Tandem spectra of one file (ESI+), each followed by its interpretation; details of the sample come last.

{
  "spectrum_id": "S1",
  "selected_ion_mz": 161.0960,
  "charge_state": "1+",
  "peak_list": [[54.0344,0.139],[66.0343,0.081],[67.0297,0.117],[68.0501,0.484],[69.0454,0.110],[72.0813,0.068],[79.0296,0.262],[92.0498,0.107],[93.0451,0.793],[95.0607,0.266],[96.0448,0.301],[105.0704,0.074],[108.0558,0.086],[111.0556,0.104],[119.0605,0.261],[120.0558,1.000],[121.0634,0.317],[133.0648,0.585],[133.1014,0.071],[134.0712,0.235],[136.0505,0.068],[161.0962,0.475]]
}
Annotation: Tentative composition C11H13O+. Retention 17.6 min.

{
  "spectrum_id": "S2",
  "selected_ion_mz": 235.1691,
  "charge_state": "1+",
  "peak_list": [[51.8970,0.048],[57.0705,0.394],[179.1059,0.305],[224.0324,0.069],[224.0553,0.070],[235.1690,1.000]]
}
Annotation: Ion C15H23O2+, likely [M+H]+ of C15H22O2; structure open. Retention 17.8 min.

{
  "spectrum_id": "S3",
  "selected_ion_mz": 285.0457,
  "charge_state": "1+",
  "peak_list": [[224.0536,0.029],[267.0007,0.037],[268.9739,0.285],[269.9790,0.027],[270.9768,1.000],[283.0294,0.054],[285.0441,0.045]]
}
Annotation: Likely inorganic or metal-containing ion. Retention 18.0 min.

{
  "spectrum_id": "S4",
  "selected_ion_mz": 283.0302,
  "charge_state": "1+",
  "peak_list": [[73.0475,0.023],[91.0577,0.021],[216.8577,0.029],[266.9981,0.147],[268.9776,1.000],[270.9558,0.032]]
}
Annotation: Likely inorganic or metal-containing ion. Retention 17.9 min.

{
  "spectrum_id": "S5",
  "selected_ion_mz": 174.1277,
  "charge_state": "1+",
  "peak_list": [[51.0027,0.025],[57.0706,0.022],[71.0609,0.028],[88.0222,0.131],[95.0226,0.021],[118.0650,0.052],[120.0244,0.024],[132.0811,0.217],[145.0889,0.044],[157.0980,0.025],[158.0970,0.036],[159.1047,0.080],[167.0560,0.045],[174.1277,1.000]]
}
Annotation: Likely 2,2,4-Trimethyl-1,2-dihydroquinoline, CC1=CC(C)(C)Nc2ccccc21 (C12H15N, [M+H]+). Retention 17.2 min.
Structure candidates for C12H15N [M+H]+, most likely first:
- 2,2,4-Trimethyl-1,2-dihydroquinoline, CC1=CC(C)(C)Nc2ccccc21, p=0.82
- none of these, p=0.18
Peak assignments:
- 174.1277 C12H16N+ precursor
- 159.1047 C11H13N+•
- 158.0970 C11H12N+ (CH4 lost)
- 145.0889 C10H11N+•
- 132.0811 C9H10N+ (C3H6 lost)
- 118.0650 C8H8N+ (C4H8 lost)
- 57.0706 C4H9+

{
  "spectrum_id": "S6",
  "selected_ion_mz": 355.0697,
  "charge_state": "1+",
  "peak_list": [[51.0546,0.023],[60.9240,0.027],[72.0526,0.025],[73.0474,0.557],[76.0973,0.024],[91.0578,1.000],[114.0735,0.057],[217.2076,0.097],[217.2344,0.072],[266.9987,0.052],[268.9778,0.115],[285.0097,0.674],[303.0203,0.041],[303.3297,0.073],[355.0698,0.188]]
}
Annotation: Likely siloxane background ion. Retention 17.3 min.

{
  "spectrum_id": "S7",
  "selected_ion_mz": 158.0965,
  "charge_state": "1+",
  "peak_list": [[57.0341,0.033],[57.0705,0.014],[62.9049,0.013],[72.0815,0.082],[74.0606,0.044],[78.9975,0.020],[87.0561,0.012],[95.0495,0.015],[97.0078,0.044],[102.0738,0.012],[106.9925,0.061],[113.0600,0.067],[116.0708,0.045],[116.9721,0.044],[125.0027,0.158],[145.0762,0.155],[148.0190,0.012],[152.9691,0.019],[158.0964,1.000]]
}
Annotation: Tentative composition C11H12N+. May be an in-source fragment. Retention 17.0 min.

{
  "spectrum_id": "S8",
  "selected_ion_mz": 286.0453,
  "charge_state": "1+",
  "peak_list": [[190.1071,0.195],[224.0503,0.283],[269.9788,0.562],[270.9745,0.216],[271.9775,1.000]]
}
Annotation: Likely inorganic or metal-containing ion. Retention 17.7 min.

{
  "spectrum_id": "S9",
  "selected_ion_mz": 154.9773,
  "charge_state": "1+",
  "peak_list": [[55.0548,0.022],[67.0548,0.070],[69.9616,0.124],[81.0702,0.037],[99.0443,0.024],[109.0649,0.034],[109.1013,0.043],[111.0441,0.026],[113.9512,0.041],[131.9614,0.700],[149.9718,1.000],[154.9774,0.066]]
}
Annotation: Likely inorganic or metal-containing ion. A better scan would help confirm this. Retention 17.6 min.

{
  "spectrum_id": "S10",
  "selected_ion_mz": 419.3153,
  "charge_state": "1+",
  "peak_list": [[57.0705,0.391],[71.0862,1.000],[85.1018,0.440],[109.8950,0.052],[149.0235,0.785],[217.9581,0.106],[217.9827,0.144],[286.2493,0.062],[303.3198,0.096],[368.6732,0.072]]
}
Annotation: Formula candidates: C26H43O4+, score 0.84. Top candidate: [M+H]+ of C26H42O4. Under C26H43O4+: main product ions: 149.0235 C8H5O3+, 85.1018 C6H13+, 71.0862 C5H11+, 57.0705 C4H9+. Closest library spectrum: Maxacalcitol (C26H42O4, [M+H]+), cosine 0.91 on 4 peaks; too weak to name it. Retention 17.0 min.

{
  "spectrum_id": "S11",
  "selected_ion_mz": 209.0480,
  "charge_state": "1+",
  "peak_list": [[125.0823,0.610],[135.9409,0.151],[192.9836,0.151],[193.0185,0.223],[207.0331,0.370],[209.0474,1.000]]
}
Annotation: Likely siloxane background ion. A better scan would help confirm this. Retention 17.3 min.

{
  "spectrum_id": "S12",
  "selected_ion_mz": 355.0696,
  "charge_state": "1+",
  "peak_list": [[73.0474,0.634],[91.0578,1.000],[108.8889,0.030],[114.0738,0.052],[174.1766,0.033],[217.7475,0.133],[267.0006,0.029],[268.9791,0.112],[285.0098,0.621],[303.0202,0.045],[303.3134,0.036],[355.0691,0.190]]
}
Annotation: Likely siloxane background ion. Retention 17.9 min.

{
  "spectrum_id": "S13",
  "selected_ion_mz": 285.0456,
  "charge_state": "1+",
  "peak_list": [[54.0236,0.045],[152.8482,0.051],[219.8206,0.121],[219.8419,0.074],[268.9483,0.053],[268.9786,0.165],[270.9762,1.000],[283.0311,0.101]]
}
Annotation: Likely inorganic or metal-containing ion. A better scan would help confirm this. Retention 17.5 min.

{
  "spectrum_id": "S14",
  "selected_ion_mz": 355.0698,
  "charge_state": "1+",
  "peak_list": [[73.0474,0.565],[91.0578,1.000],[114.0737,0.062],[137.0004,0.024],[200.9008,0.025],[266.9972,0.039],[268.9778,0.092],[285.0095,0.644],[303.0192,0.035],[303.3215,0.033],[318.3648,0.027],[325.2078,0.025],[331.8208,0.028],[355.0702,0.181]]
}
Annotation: Likely siloxane background ion. Retention 16.9 min.

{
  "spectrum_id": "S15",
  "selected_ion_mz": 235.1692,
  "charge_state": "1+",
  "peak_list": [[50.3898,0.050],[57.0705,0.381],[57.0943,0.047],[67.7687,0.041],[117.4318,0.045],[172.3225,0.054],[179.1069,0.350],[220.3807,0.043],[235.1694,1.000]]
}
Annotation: Likely 3,5-Ditert-butyl-4-hydroxybenzaldehyde, CC(C)(C)c1cc(C=O)cc(C(C)(C)C)c1O (C15H22O2, [M+H]+). Retention 17.7 min.
Structure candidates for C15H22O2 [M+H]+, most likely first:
- 3,5-Ditert-butyl-4-hydroxybenzaldehyde, CC(C)(C)c1cc(C=O)cc(C(C)(C)C)c1O, p=0.88
- 3,5-Di-tert-butylsalicylaldehyde, CC(C)(C)c1cc(C=O)c(O)c(C(C)(C)C)c1, p=0.06
- none of these, p=0.06
Peak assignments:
- 235.1694 C15H23O2+ precursor
- 179.1069 C11H15O2+ (*c1cc(C=O)cc(C(C)(C)C)c1O)
- 57.0705 C4H9+ (*C(C)(C)C)

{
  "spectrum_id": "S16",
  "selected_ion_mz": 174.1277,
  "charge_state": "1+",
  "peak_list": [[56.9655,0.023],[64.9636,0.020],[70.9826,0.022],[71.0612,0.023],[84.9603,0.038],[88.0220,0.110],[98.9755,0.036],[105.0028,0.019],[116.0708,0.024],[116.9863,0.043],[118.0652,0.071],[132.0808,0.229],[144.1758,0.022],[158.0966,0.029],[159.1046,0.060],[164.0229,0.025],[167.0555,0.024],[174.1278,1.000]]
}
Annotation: Tentatively 2,2,4-Trimethyl-1,2-dihydroquinoline, CC1=CC(C)(C)Nc2ccccc21 or a related isomer (C12H15N, [M+H]+). Retention 17.7 min.
Structure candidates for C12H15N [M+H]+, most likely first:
- 2,2,4-Trimethyl-1,2-dihydroquinoline, CC1=CC(C)(C)Nc2ccccc21, p=0.28
- none of these, p=0.72
Peak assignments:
- 174.1278 C12H16N+ precursor
- 159.1046 C11H13N+•
- 158.0966 C11H12N+ (CH4 lost)
- 132.0808 C9H10N+ (C3H6 lost)
- 118.0652 C8H8N+ (C4H8 lost)

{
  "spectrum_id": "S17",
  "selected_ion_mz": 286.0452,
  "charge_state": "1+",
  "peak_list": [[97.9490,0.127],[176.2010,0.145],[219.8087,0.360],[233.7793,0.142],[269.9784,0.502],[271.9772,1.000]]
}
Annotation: Likely inorganic or metal-containing ion. A better scan would help confirm this. Retention 17.2 min.

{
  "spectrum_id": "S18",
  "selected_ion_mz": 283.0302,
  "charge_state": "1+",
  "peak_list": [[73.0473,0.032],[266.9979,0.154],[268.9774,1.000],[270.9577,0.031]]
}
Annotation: Likely inorganic or metal-containing ion. Retention 17.1 min.

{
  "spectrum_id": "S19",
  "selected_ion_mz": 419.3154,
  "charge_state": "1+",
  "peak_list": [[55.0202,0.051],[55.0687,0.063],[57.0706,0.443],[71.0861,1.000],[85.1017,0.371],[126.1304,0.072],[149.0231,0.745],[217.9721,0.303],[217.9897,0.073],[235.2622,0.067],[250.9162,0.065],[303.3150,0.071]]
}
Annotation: Small ions: 85.1017 C6H13+, 71.0861 C5H11+. No confident formula. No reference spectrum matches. Retention 17.7 min.

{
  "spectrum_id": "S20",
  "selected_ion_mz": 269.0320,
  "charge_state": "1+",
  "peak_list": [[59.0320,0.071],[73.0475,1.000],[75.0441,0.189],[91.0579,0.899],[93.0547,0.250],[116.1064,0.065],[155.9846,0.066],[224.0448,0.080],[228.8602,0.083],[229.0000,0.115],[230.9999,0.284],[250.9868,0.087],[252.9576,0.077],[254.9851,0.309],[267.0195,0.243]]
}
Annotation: Small ions: 93.0547 C3H9O3+, 75.0441 C3H7O2+. No confident formula. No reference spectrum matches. Retention 17.2 min.

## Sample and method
MS platform: Q Exactive HF
Sample: run type: blank
Dataset: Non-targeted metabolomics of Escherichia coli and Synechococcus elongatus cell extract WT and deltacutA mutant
